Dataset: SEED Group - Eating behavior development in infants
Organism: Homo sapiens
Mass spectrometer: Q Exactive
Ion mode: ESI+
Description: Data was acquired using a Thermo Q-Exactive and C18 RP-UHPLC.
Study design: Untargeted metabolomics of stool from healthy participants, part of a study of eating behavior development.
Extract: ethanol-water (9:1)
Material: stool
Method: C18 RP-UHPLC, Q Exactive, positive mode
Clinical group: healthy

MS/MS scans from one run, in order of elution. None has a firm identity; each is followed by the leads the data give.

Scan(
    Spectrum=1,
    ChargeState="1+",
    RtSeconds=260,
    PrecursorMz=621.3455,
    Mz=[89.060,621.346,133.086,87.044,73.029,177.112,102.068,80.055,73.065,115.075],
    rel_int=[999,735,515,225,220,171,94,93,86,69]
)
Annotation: Tentative composition C28H54NaO13+. Another ion of the same compound would help confirm this. Estimated probability 0.74.
Peaks:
  621.346: C28H54NaO13+ (precursor)
  177.112: C8H17O4+
  115.075: C6H11O2+
  89.060: C4H9O2+
  87.044: C4H7O2+
  73.065: C4H9O+
  73.029: C3H5O2+

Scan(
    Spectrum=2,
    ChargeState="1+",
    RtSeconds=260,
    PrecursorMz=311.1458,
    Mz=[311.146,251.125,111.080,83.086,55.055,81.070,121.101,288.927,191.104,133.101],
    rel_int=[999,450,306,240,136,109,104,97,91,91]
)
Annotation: Ion C14H24NaO6+, likely [M+Na]+ of C14H24O6; structure open. Estimated probability 0.74.
Peaks:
  311.146: C14H24NaO6+ (precursor)
  251.125: C12H20NaO4+
  191.104: C10H16NaO2+
  121.101: C9H13+
  111.080: C7H11O+
  83.086: C6H11+
  81.070: C6H9+
  55.055: C4H7+

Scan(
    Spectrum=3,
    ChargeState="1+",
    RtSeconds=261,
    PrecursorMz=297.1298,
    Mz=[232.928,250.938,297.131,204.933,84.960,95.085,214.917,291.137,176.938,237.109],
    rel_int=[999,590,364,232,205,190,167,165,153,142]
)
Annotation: Tentative composition C13H22NaO6+. A better scan would help confirm this. Some main peaks are unassigned, so the spectrum may be mixed.

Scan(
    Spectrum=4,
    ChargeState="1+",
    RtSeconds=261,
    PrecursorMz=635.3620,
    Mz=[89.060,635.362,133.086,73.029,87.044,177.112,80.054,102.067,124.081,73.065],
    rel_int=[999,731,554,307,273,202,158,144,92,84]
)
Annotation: Fragments with one fitting formula: 89.060 C4H9O2+, 87.044 C4H7O2+, 73.065 C4H9O+, 73.029 C3H5O2+.

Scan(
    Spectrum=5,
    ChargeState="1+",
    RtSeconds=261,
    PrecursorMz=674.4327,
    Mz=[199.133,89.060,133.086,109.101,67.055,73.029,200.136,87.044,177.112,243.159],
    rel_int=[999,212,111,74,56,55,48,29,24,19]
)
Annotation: Ion C31H64NO14+, likely [M+NH4]+ of C31H60O14; structure open. Estimated probability 0.76.
Peaks:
  199.133: C11H19O3+
  109.101: C8H13+
  89.060: C4H9O2+
  73.029: C3H5O2+
  67.055: C5H7+

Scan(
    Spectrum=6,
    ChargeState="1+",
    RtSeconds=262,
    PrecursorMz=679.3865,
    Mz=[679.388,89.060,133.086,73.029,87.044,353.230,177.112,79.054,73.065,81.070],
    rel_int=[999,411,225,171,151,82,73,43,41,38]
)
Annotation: Ion C31H60NaO14+, likely [M+Na]+ of C31H60O14; structure open. Another ion of the same compound would help confirm this. Estimated probability 0.71.
Peaks:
  679.388: C31H60NaO14+ (precursor)
  353.230: C18H34NaO5+
  177.112: C8H17O4+
  89.060: C4H9O2+
  87.044: C4H7O2+
  81.070: C6H9+
  79.054: C6H7+
  73.065: C4H9O+
  73.029: C3H5O2+

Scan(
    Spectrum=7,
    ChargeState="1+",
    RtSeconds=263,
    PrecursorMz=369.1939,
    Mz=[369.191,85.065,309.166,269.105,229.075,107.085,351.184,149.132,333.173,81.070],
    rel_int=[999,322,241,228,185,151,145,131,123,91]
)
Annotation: Neutral losses: H2O to 351.184, 2 H2O to 333.173. Fragments with one fitting formula: 149.132 C11H17+, 107.085 C8H11+, 81.070 C6H9+.

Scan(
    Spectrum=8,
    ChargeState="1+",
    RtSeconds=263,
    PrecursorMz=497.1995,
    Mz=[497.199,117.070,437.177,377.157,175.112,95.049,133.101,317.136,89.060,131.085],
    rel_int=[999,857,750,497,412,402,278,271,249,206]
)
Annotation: Ion C22H34NaO11+, likely [M+Na]+ of C22H34O11; structure open. Estimated probability 0.80.
Peaks:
  497.199: C22H34NaO11+ (precursor)
  437.177: C20H30NaO9+
  317.136: C16H22NaO5+
  175.112: C12H15O+
  131.085: C10H11+
  117.070: C9H9+
  95.049: C6H7O+
  89.060: C4H9O2+

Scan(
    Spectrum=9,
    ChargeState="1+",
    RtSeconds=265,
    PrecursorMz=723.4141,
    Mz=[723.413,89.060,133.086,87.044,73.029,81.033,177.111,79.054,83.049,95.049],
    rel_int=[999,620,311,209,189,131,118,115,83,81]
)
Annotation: Tentative composition C33H64NaO15+. Another ion of the same compound would help confirm this. Estimated probability 0.81.
Peaks:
  723.413: C33H64NaO15+ (precursor)
  177.111: C8H17O4+
  95.049: C6H7O+
  89.060: C4H9O2+
  87.044: C4H7O2+
  83.049: C5H7O+
  81.033: C5H5O+
  79.054: C6H7+
  73.029: C3H5O2+

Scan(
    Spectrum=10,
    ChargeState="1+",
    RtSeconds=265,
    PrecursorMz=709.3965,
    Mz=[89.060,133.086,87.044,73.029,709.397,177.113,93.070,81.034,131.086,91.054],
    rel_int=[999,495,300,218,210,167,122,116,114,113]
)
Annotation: Ion C32H62NaO15+, likely [M+Na]+ of C32H62O15; structure open. A better scan would help confirm this. Estimated probability 0.72.
Peaks:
  709.397: C32H62NaO15+ (precursor)
  177.113: C8H17O4+
  131.086: C10H11+
  93.070: C7H9+
  91.054: C7H7+
  89.060: C4H9O2+
  87.044: C4H7O2+
  81.034: C5H5O+
  73.029: C3H5O2+
Candidates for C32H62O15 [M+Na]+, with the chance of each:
  CCCCCCCC(=O)OCCOCCOCCOCCOCCOCCOCCOCCOCCOCCOCCOCC(=O)O 0.15
  CCCCC(CC)C(=O)OCCOCCOCCOCCOCCOCCOCCOCCOCCOCCOCCOCC(=O)O 0.11
  not listed 0.74

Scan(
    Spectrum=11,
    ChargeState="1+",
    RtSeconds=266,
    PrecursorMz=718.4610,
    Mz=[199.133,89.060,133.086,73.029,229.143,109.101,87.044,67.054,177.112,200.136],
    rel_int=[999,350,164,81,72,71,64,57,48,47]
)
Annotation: Ion C33H68NO15+, likely [M+NH4]+ of C33H64O15; structure open. Estimated probability 0.74.
Peaks:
  229.143: C12H21O4+
  199.133: C11H19O3+
  177.112: C8H17O4+
  109.101: C8H13+
  89.060: C4H9O2+
  87.044: C4H7O2+
  73.029: C3H5O2+
  67.054: C5H7+

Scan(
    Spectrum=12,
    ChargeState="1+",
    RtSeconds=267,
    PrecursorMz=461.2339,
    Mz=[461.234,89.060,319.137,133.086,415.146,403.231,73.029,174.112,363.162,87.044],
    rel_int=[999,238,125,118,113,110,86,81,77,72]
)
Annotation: Tentative composition C20H38NaO10+. Estimated probability 0.51.
Peaks:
  461.234: C20H38NaO10+ (precursor)
  363.162: C14H28NaO9+
  319.137: C12H24NaO8+
  89.060: C4H9O2+
  87.044: C4H7O2+
  73.029: C3H5O2+
Candidates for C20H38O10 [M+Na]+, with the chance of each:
  CCCCCC(=O)OCCOCCOCCOCCOCCOCCOCC(=O)O 0.24
  not listed 0.76

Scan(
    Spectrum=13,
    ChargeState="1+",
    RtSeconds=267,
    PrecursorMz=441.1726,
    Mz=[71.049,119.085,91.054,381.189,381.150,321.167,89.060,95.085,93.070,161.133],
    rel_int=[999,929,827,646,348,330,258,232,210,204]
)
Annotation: Tentative composition C19H30NaO10+. The call may need more than this one scan. Estimated probability 0.56.
Peaks:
  381.150: C17H26NaO8+
  321.167: C16H26NaO5+
  161.133: C12H17+
  119.085: C9H11+
  95.085: C7H11+
  93.070: C7H9+
  91.054: C7H7+
  89.060: C4H9O2+
  71.049: C4H7O+

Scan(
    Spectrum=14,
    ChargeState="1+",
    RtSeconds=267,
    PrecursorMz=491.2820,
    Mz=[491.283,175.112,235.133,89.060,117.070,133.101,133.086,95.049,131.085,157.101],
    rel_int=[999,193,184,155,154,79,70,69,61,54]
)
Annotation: Ion C22H44NaO10+, likely [M+Na]+ of C22H44O10; structure open. Another ion of the same compound would help confirm this. Estimated probability 0.85.
Peaks:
  491.283: C22H44NaO10+ (precursor)
  235.133: C14H19O3+
  175.112: C12H15O+
  157.101: C12H13+
  131.085: C10H11+
  117.070: C9H9+
  95.049: C6H7O+
  89.060: C4H9O2+

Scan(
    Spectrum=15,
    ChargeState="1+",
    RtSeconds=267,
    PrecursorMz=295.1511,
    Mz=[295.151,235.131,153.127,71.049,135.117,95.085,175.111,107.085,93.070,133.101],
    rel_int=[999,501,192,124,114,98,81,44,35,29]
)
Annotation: Ion C14H24NaO5+, likely [M+Na]+ of C14H24O5; structure open. A better scan would help confirm this. Estimated probability 0.86.
Peaks:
  295.151: C14H24NaO5+ (precursor)
  235.131: C12H20NaO3+
  175.111: C12H15O+
  153.127: C10H17O+
  135.117: C10H15+
  107.085: C8H11+
  95.085: C7H11+
  93.070: C7H9+
  71.049: C4H7O+

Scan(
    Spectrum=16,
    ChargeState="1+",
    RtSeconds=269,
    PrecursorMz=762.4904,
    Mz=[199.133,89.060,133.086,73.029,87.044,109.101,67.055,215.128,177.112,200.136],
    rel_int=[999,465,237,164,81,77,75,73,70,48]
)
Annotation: Fragments with one fitting formula: 109.101 C8H13+, 89.060 C4H9O2+, 87.044 C4H7O2+, 73.029 C3H5O2+, 67.055 C5H7+.

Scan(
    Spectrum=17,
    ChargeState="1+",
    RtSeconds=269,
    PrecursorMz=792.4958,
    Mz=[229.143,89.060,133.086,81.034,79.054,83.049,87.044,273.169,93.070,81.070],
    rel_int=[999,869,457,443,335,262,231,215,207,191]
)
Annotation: Ion C36H74NO17+, likely [M+NH4]+ of C36H70O17; structure open. Estimated probability 0.81.
Peaks:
  273.169: C14H25O5+
  229.143: C12H21O4+
  93.070: C7H9+
  89.060: C4H9O2+
  87.044: C4H7O2+
  83.049: C5H7O+
  81.070: C6H9+
  81.034: C5H5O+
  79.054: C6H7+
Candidates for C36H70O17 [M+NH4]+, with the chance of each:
  O=C(O)CCCCCCCCC(=O)OCCOCCOCCOCCOCCOCCOCCOCCOCCOCCOCCOCCOCCO (in silico) 0.10
  not listed 0.90

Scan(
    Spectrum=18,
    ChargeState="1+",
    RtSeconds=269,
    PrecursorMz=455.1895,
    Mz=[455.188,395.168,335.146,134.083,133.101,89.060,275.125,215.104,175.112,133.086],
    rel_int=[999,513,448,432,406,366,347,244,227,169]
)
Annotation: Ion C20H32NaO10+, likely [M+Na]+ of C20H32O10; structure open. Estimated probability 0.79.
Peaks:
  455.188: C20H32NaO10+ (precursor)
  395.168: C18H28NaO8+
  335.146: C16H24NaO6+
  275.125: C14H20NaO4+
  215.104: C12H16NaO2+
  175.112: C12H15O+
  89.060: C4H9O2+
Candidates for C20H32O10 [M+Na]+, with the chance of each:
  5,6,7,8-tetraacetyloxydodecanoic acid, CCCCC(OC(C)=O)C(OC(C)=O)C(OC(C)=O)C(CCCC(=O)O)OC(C)=O 0.20
  not listed 0.80

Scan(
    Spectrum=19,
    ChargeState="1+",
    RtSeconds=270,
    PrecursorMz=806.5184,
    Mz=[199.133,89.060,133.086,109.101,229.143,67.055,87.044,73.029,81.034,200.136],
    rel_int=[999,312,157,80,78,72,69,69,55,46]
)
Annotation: Fragments with one fitting formula: 109.101 C8H13+, 89.060 C4H9O2+, 87.044 C4H7O2+, 73.029 C3H5O2+, 67.055 C5H7+.

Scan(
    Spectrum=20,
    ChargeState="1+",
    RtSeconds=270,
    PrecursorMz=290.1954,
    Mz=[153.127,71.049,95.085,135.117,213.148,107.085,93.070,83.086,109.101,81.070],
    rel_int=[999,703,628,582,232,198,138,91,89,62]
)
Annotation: Ion C14H28NO5+, likely [M+NH4]+ of C14H24O5; structure open. Estimated probability 0.83.
Peaks:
  213.148: C12H21O3+
  153.127: C10H17O+
  135.117: C10H15+
  109.101: C8H13+
  107.085: C8H11+
  95.085: C7H11+
  93.070: C7H9+
  83.086: C6H11+
  81.070: C6H9+
  71.049: C4H7O+

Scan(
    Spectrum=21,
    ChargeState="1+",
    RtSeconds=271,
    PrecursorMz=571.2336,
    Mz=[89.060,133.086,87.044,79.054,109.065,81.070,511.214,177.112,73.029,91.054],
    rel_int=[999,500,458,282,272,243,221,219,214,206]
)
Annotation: Neutral losses: C2H4O2 to 511.214. Fragments with one fitting formula: 91.054 C7H7+, 89.060 C4H9O2+, 87.044 C4H7O2+, 81.070 C6H9+, 79.054 C6H7+, 73.029 C3H5O2+.

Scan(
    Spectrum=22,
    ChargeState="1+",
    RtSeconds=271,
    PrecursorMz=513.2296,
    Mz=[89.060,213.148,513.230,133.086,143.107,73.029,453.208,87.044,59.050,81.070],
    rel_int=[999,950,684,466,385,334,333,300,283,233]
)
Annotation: Ranked ion formulas (unconfirmed): C20H37N2O13+ 0.12. Neutral losses: C2H4O2 to 453.208. Fragments with one fitting formula: 89.060 C4H9O2+, 87.044 C4H7O2+, 81.070 C6H9+, 73.029 C3H5O2+, 59.050 C3H7O+.

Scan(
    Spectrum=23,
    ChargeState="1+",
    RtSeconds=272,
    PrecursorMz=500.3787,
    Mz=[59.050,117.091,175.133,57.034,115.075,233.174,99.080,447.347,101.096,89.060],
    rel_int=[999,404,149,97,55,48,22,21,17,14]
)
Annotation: [M+NH4]+ of C24H50O9, probably PPG (8), CC(O)COC(C)COC(C)COC(C)COC(C)COC(C)COC(C)COC(C)CO. Estimated probability 0.72.
Peaks:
  233.174: C12H25O4+
  175.133: C9H19O3+
  117.091: C6H13O2+
  115.075: C6H11O2+
  59.050: C3H7O+
  57.034: C3H5O+
Candidates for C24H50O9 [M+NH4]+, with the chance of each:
  PPG (8), CC(O)COC(C)COC(C)COC(C)COC(C)COC(C)COC(C)COC(C)CO 0.72
  CC(O)COC(C)COC(C)COC(C)COCC(C)OCC(C)OCC(C)OCC(C)O 0.06
  not listed 0.22

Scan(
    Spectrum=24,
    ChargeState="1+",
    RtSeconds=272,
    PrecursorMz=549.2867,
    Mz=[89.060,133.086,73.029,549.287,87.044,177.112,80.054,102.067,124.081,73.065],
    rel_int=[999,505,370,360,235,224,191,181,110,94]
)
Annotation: [M+Na]+ of C24H46O12; best candidate, uncertain: CCCCCC(=O)OCCOCCOCCOCCOCCOCCOCCOCCOCC(=O)O. Another ion of the same compound would help confirm this. Estimated probability 0.64.
Peaks:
  549.287: C24H46NaO12+ (precursor)
  177.112: C8H17O4+
  89.060: C4H9O2+
  87.044: C4H7O2+
  73.065: C4H9O+
  73.029: C3H5O2+

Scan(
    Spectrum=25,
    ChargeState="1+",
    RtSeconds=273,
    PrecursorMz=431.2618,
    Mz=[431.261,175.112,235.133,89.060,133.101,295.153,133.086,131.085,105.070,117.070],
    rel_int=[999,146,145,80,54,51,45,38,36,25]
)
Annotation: Ranked ion formulas (unconfirmed): C22H39O8+ 0.35. Fragments with one fitting formula: 131.085 C10H11+, 117.070 C9H9+, 105.070 C8H9+, 89.060 C4H9O2+.

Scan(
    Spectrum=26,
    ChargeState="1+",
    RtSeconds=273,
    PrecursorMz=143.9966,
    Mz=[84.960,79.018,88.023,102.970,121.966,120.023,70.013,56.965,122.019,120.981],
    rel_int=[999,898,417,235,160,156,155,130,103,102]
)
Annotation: Fragments with one fitting formula: 79.018 C5H3O+.

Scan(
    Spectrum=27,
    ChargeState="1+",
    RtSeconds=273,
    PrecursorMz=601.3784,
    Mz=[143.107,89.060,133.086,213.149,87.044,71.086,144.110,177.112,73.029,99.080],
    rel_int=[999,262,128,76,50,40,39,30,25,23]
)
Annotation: Tentative composition C28H57O13+. Estimated probability 0.79.
Peaks:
  213.149: C12H21O3+
  143.107: C8H15O2+
  89.060: C4H9O2+
  87.044: C4H7O2+

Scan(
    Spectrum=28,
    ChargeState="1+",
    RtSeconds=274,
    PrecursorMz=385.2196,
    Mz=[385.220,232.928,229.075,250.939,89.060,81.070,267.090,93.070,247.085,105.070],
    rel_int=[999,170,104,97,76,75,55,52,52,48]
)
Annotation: Fragments with one fitting formula: 105.070 C8H9+, 93.070 C7H9+, 89.060 C4H9O2+, 81.070 C6H9+.

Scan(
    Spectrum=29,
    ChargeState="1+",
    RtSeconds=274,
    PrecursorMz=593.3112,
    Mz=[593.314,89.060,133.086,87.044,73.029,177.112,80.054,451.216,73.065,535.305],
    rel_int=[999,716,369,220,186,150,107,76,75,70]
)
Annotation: Fragments with one fitting formula: 89.060 C4H9O2+, 87.044 C4H7O2+, 73.065 C4H9O+, 73.029 C3H5O2+.

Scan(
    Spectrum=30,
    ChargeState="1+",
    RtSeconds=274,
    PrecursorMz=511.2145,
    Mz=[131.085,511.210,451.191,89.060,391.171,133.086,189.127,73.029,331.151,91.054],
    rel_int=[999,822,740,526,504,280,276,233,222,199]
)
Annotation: Ranked ion formulas (unconfirmed): C20H35N2O13+ 0.09. Neutral losses: C6H12O6 to 331.151. Fragments with one fitting formula: 131.085 C10H11+, 91.054 C7H7+, 89.060 C4H9O2+, 73.029 C3H5O2+.

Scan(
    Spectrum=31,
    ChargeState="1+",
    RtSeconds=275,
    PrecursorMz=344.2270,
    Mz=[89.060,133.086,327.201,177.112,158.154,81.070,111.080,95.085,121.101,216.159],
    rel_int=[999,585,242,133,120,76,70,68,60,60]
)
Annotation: [M+NH4]+ of C14H30O8, probably heptaethylene glycol, OCCOCCOCCOCCOCCOCCOCCO. Estimated probability 0.89.
Peaks:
  327.201: C14H31O8+
  216.159: C11H22NO3+
  177.112: C8H17O4+ (*CCOCCOCCOCCO)
  158.154: C9H20NO+
  121.101: C9H13+
  111.080: C7H11O+
  95.085: C7H11+
  89.060: C4H9O2+ (*CCOCCO)
  81.070: C6H9+
Candidates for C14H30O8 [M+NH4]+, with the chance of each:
  heptaethylene glycol, OCCOCCOCCOCCOCCOCCOCCO 0.89
  not listed 0.11

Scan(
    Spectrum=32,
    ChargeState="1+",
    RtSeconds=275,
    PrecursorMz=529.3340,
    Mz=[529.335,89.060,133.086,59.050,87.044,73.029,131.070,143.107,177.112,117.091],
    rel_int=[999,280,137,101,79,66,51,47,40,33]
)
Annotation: Ranked ion formulas (unconfirmed): C28H49O9+ 0.21. Fragments with one fitting formula: 143.107 C8H15O2+, 117.091 C6H13O2+, 89.060 C4H9O2+, 87.044 C4H7O2+, 73.029 C3H5O2+, 59.050 C3H7O+.

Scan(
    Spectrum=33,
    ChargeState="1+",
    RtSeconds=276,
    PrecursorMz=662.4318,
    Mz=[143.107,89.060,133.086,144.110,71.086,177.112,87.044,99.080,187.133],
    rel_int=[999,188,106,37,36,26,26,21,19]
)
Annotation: [M+NH4]+ of C30H60O14, probably CCCCCC(=O)OCCOCCOCCOCCOCCOCCOCCOCCOCCOCCOCCOCCO. Likely class: Fatty Acyls. Estimated probability 0.74.
Peaks:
  143.107: C8H15O2+ (*CCOC(=O)CCCCC)
  89.060: C4H9O2+ (*CCOCCO)
Candidates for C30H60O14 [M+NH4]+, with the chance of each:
  CCCCCC(=O)OCCOCCOCCOCCOCCOCCOCCOCCOCCOCCOCCOCCO 0.74
  not listed 0.26

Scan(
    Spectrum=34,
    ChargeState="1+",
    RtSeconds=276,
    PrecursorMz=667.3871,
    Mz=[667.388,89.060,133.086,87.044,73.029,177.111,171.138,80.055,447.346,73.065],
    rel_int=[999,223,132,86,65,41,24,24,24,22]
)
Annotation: [M+Na]+ of C30H60O14; best candidate, uncertain: CCCCCC(=O)OCCOCCOCCOCCOCCOCCOCCOCCOCCOCCOCCOCCO. Another ion of the same compound would help confirm this. Estimated probability 0.70.
Peaks:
  667.388: C30H60NaO14+ (precursor)
  447.346: C28H47O4+
  177.111: C8H17O4+
  171.138: C10H19O2+
  89.060: C4H9O2+
  87.044: C4H7O2+
  73.065: C4H9O+
  73.029: C3H5O2+
